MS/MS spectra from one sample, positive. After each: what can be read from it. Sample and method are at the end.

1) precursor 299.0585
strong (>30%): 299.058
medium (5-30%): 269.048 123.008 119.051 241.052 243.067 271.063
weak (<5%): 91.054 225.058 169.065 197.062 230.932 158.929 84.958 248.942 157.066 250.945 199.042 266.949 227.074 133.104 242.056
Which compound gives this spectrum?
Tentatively Irilone, O=c1c(-c2ccc(O)cc2)coc2cc3c(c(O)c12)OCO3 (C16H10O6, [M+H]+). Class: Isoflavonoids. Estimated probability 0.63. Observed at 5.3 min.
Candidates for C16H10O6 [M+H]+, with the chance of each: Irilone, O=c1c(-c2ccc(O)cc2)coc2cc3c(c(O)c12)OCO3 (63%); 8,9-dihydroxy-7-phenyl-[1,3]dioxolo[4,5-g]chromen-6-one, O=c1oc2cc3c(c(O)c2c(O)c1-c1ccccc1)OCO3 (3%); other (34%)
Peak assignments: 119.051 C8H7O+; 169.065 C12H9O+; 197.062 C13H9O2+; 241.052 C14H9O4+ (C2H2O2 lost); 243.067 C14H11O4+ (C2O2 lost); 269.048 C15H9O5+ (CH2O lost); 271.063 C15H11O5+ (CO lost); 299.058 C16H11O6+ precursor

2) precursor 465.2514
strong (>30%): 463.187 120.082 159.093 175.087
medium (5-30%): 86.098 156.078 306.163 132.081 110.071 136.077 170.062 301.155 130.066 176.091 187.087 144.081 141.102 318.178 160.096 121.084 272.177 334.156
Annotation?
Ion formula C26H33N4O4+; adduct and structure open. Estimated probability 1.00. Observed at 4.3 min.
Peak assignments: 86.098 C5H12N+; 110.071 C5H8N3+; 130.066 C9H8N+; 132.081 C9H10N+; 136.077 C8H10NO+; 141.102 C7H13N2O+; 144.081 C10H10N+; 156.078 C6H10N3O2+; 159.093 C10H11N2+; 170.062 C11H8NO+; 175.087 C10H11N2O+; 187.087 C11H11N2O+; 272.177 C16H22N3O+; 301.155 C17H21N2O3+; 306.163 C19H20N3O+; 334.156 C20H20N3O2+

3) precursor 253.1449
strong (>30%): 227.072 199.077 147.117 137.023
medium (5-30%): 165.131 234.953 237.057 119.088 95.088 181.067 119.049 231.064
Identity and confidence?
Tentative composition C14H21O4+. This ion alone may not settle the call. Some main peaks are unassigned, so the spectrum may be mixed. Observed at 4.3 min.

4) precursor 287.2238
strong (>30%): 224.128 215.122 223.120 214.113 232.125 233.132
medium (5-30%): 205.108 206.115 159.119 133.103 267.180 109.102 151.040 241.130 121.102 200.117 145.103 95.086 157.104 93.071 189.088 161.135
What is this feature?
By mass alone: 109.102 C8H13+, 95.086 C7H11+. No formula scored well. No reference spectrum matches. Observed at 5.2 min.

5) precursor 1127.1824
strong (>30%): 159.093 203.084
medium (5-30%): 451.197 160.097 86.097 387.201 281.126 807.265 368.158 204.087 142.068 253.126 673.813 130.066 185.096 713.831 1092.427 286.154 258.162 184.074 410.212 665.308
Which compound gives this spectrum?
By mass alone: 130.066 C9H8N+, 86.097 C5H12N+. No formula scored well. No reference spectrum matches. Observed at 4.5 min.

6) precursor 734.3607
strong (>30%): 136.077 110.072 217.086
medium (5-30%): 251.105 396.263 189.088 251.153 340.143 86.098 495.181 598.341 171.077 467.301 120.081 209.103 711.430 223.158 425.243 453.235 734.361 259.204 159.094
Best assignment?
By mass alone: 136.077 C8H10NO+, 86.098 C5H12N+. No formula scored well. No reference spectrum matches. Observed at 4.8 min.

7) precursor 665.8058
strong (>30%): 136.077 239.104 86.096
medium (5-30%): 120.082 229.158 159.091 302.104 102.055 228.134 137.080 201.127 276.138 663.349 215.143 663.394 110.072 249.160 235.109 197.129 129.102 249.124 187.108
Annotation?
By mass alone: 102.055 C4H8NO2+, 86.096 C5H12N+. No formula scored well. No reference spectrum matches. Observed at 4.4 min.

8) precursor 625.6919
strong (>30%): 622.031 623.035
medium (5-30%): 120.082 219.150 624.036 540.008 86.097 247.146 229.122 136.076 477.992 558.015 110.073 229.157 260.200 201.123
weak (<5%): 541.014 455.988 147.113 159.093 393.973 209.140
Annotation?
By mass alone: 86.097 C5H12N+. No formula scored well. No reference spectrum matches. Observed at 4.5 min.

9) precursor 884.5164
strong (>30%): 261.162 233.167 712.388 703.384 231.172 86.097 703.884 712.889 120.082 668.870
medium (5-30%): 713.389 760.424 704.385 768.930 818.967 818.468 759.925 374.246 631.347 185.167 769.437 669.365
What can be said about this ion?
By mass alone: 86.097 C5H12N+. No formula scored well. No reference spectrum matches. Observed at 4.8 min.

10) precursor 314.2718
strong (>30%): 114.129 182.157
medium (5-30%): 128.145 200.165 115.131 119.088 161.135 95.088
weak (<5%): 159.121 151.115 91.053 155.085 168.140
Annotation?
Tentative composition C18H36NO3+. This scan alone may not settle the call. Estimated probability 0.86. Observed at 5.0 min.
Peak assignments: 114.129 C7H16N+; 128.145 C8H18N+; 200.165 C11H22NO2+

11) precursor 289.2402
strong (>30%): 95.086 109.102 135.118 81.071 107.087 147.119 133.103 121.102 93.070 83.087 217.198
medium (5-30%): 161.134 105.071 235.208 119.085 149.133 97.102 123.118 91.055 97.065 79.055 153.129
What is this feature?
Likely formula C16H32O4 ([M+H]+, ion C16H33O4+). Estimated probability 1.00. Observed at 5.1 min.
Candidates for C16H32O4 [M+H]+, with the chance of each: 9,16-dihydroxy-palmitic acid, O=C(O)CCCCCCCC(O)CCCCCCCO (6%); 10,16-dihydroxyhexadecanoic acid, O=C(O)CCCCCCCCC(O)CCCCCCO (5%); 8,16-dihydroxyhexadecanoic acid, O=C(O)CCCCCCC(O)CCCCCCCCO (4%); other (85%)
Peak assignments: 79.055 C6H7+; 81.071 C6H9+; 83.087 C6H11+; 91.055 C7H7+; 93.070 C7H9+; 95.086 C7H11+; 97.065 C6H9O+; 97.102 C7H13+; 105.071 C8H9+; 107.087 C8H11+; 109.102 C8H13+; 119.085 C9H11+; 121.102 C9H13+; 123.118 C9H15+; 133.103 C10H13+; 135.118 C10H15+; 149.133 C11H17+; 153.129 C10H17O+; 217.198 C16H25+ (H8O4 lost); 235.208 C16H27O+ (3 H2O lost)

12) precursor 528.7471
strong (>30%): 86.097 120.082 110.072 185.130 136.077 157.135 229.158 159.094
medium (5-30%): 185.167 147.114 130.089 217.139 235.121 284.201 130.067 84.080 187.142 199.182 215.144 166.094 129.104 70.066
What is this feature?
By mass alone: 130.067 C9H8N+, 86.097 C5H12N+, 84.080 C5H10N+, 70.066 C4H8N+. No formula scored well. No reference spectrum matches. Observed at 4.2 min.

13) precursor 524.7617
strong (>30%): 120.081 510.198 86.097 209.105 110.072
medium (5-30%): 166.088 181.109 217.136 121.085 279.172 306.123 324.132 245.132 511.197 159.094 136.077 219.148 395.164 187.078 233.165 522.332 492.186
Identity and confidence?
By mass alone: 86.097 C5H12N+. No formula scored well. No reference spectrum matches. Observed at 4.4 min.

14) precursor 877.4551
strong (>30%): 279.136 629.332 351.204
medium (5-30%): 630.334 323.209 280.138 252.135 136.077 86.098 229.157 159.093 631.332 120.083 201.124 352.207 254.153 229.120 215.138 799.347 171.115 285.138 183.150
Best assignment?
By mass alone: 86.098 C5H12N+. No formula scored well. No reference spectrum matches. Observed at 4.3 min.

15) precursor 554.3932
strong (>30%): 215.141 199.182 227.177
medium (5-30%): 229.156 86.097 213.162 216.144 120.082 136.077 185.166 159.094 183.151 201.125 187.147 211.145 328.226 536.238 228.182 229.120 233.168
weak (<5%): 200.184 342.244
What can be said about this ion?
Likely formula C28H51N5O6 ([M+H]+, ion C28H52N5O6+). Class: Polypeptides. Estimated probability 0.86. Observed at 4.3 min.
Peak assignments: 86.097 C5H12N+; 136.077 C8H10NO+; 159.094 C10H11N2+; 183.151 C10H19N2O+; 185.166 C10H21N2O+; 199.182 C11H23N2O+; 201.125 C9H17N2O3+; 211.145 C11H19N2O2+; 213.162 C11H21N2O2+; 215.141 C10H19N2O3+; 227.177 C12H23N2O2+; 229.120 C10H17N2O4+; 229.156 C11H21N2O3+; 328.226 C16H30N3O4+

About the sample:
Source: Mus musculus
Acquired on: maXis
Study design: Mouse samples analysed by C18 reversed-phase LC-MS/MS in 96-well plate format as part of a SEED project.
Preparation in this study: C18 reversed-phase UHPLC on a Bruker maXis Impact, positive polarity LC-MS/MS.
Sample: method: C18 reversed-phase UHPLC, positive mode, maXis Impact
Dataset: SEED - select analysis files
Repository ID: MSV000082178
